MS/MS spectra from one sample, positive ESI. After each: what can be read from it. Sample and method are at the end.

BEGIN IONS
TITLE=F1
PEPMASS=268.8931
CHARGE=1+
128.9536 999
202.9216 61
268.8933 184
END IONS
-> Likely inorganic or metal-containing ion. Observed at 22.6 min. CE 35.

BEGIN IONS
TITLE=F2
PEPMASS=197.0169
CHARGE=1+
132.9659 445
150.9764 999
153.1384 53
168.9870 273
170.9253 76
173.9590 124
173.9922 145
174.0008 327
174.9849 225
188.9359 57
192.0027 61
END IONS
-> Likely inorganic or metal-containing ion. The spectrum may be mixed. Observed at 22.8 min. CE 35.

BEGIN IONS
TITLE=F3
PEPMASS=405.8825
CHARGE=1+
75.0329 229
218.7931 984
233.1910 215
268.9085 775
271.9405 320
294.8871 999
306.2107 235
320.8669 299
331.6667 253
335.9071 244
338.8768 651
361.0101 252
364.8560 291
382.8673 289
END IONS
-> Likely inorganic or metal-containing ion. Observed at 22.9 min. CE 35.

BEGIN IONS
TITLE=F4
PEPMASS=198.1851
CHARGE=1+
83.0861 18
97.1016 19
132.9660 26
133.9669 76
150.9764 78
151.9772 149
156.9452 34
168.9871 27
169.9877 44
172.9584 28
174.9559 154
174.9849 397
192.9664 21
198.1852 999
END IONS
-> Likely inorganic or metal-containing ion. The spectrum may be mixed. Observed at 22.9 min. CE 35.

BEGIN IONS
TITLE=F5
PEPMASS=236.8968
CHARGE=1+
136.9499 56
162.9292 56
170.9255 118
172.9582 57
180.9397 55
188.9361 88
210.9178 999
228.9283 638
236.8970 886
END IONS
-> Likely inorganic or metal-containing ion. Observed at 23.0 min. CE 35.

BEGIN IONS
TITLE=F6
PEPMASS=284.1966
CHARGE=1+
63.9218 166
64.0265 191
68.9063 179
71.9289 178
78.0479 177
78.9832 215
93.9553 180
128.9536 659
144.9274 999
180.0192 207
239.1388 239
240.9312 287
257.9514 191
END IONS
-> Likely inorganic or metal-containing ion. This scan alone may not settle the call. Observed at 23.0 min. CE 35.

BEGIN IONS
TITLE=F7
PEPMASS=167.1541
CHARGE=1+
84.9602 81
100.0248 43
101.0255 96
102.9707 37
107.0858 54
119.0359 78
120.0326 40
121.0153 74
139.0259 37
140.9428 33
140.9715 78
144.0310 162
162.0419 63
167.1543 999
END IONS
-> Ion formula probably C10H19N2+. This spectrum alone may not be enough to confirm it. The spectrum may be mixed. Observed at 23.0 min. CE 35.

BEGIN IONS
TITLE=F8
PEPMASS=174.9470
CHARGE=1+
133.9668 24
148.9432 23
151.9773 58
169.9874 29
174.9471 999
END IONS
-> Likely inorganic or metal-containing ion. Observed at 23.0 min. CE 35.

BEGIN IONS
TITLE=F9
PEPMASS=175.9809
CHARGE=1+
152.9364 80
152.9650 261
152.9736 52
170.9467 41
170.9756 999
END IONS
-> Likely inorganic or metal-containing ion. Observed at 23.1 min. CE 35.

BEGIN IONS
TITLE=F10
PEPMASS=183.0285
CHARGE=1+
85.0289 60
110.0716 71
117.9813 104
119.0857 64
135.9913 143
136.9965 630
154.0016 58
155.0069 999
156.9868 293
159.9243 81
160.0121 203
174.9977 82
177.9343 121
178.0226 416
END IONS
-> Low-mass fragments fit 85.0289 C4H5O2+. Observed at 23.1 min. CE 35.

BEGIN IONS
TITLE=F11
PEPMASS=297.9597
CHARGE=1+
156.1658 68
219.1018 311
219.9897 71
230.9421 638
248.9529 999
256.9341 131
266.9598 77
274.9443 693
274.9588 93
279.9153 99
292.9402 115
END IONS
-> Likely inorganic or metal-containing ion. Observed at 23.1 min. CE 35.

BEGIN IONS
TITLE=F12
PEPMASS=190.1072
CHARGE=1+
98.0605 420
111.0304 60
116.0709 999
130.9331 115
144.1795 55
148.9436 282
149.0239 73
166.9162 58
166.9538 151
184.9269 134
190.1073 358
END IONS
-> Low-mass fragments fit 116.0709 C5H10NO2+, 98.0605 C5H8NO+. Observed at 23.1 min. CE 35.

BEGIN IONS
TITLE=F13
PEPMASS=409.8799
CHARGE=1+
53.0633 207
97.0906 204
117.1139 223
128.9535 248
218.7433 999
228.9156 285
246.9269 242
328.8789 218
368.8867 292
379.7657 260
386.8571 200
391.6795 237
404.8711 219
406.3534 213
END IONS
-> Likely inorganic or metal-containing ion. Observed at 23.1 min. CE 35.

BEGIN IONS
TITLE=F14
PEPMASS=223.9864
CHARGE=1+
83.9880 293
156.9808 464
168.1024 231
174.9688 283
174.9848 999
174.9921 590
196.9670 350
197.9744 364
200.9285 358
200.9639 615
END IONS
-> Likely inorganic or metal-containing ion. Observed at 23.2 min. CE 35.

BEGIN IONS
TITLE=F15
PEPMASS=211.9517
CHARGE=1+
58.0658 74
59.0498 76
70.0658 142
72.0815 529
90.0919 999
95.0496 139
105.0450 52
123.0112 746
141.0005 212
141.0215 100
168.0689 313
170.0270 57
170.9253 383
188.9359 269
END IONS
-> Unknown. The spectrum may be mixed. Observed at 23.2 min. CE 35.

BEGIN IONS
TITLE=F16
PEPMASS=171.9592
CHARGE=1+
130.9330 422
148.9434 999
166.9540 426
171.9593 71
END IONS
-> Likely inorganic or metal-containing ion. Observed at 23.2 min. CE 35.

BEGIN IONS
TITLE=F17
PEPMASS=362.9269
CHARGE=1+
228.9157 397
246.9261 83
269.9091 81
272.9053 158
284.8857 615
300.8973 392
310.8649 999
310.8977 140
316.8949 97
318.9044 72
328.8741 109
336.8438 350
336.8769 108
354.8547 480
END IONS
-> Likely inorganic or metal-containing ion. Observed at 23.3 min. CE 35.

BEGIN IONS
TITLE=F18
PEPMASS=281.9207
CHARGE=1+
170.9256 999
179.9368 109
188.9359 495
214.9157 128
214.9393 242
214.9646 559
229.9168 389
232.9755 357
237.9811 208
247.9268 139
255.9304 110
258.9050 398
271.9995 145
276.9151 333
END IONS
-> Likely inorganic or metal-containing ion. Observed at 23.4 min. CE 35.

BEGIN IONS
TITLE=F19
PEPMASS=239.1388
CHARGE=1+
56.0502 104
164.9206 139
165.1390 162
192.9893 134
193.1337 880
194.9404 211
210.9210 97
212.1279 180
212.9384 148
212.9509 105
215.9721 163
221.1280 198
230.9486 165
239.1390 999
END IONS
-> Composition C12H19N2O3+; not identified further. Observed at 23.4 min. CE 35.

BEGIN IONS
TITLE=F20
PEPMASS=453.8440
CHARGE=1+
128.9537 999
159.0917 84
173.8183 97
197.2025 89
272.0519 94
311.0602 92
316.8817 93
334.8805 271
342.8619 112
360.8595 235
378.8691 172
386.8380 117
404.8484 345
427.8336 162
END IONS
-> Likely inorganic or metal-containing ion. Observed at 23.6 min. CE 35.

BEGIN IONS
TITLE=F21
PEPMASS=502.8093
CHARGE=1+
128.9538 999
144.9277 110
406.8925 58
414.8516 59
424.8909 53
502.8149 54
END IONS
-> Likely inorganic or metal-containing ion. Observed at 23.7 min. CE 35.

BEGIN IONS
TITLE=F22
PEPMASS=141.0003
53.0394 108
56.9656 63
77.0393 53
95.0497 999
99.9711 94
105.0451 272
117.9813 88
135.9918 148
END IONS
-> Composition C6H5O2S+; not identified further. Much of the strong signal is not assigned to this ion. The spectrum may be mixed. Observed at 23.7 min. CE 35.

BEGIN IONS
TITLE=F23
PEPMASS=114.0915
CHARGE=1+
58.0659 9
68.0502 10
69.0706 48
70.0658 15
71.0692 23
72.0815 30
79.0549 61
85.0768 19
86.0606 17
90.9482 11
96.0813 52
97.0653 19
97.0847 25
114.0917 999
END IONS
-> C6H12NO+; most likely C6H11NO as [M+H]+. No structure assigned. Observed at 23.8 min. CE 35.
Candidates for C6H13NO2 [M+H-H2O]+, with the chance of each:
  Aminocaproic acid, NCCCCCC(=O)O 0.08
  Leucine, CC(C)CC(N)C(=O)O 0.03
  not listed 0.89
Peaks:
  m/z 58.0659 C3H8N+ (loss of C3H4O)
  m/z 68.0502 C4H6N+ (loss of C2H6O)
  m/z 69.0706 C5H9+ (loss of CH3NO)
  m/z 70.0658 C4H8N+ (loss of C2H4O)
  m/z 72.0815 C4H10N+ (loss of C2H2O)
  m/z 79.0549 C6H7+ (loss of H2O + NH3)
  m/z 86.0606 C4H8NO+ (loss of C2H4)
  m/z 96.0813 C6H10N+ (loss of H2O)
  m/z 97.0653 C6H9O+ (loss of NH3)
  m/z 114.0917 C6H12NO+ (precursor)

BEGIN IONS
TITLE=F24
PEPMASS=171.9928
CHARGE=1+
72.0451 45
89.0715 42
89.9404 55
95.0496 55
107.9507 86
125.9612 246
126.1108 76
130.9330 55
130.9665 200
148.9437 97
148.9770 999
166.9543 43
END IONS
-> Likely inorganic or metal-containing ion. Observed at 23.8 min. CE 35.

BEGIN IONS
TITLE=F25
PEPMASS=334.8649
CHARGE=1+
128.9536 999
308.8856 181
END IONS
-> Likely inorganic or metal-containing ion. Observed at 23.9 min. CE 35.

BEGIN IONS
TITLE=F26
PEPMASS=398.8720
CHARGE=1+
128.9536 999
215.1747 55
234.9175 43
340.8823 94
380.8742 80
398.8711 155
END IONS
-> Likely inorganic or metal-containing ion. Observed at 23.9 min. CE 35.

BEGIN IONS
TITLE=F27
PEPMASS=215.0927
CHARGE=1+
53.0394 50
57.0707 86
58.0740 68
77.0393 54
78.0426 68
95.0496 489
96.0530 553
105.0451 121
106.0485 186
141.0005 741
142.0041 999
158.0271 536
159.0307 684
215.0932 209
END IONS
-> Losses from the precursor: C4H8 to 159.0307. Low-mass fragments fit 105.0451 C6H5N2+, 95.0496 C6H7O+, 77.0393 C6H5+. Observed at 23.9 min. CE 35.

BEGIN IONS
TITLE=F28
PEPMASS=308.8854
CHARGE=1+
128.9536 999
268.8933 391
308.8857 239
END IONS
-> Likely inorganic or metal-containing ion. Observed at 24.1 min. CE 35.

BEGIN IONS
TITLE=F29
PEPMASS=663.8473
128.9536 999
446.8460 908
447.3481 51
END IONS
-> Likely inorganic or metal-containing ion. Observed at 24.2 min. CE 35.

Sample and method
Instrument: Q Exactive
Study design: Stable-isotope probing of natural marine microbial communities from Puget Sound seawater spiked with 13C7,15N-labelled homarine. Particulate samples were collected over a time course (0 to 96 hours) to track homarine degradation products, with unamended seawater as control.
This injection: method: HILIC positive mode DDA; run type: blank
Title: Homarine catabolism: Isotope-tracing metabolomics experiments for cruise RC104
